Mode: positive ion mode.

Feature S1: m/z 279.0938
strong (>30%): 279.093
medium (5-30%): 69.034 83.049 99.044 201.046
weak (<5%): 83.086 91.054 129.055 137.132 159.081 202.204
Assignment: Best ion formula, uncertain: C18H16OP+.

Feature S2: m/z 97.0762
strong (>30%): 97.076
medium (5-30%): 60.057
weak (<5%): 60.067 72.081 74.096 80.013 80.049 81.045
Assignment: C5H9N2+; most likely C5H8N2 as [M+H]+. No structure assigned.

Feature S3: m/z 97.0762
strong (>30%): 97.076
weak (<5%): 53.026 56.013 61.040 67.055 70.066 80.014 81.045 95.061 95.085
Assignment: Fragment formulas: 81.045 C4H5N2+, 70.066 C4H8N+. C5H9N2+; most likely C5H8N2 as [M+H]+. No structure assigned.
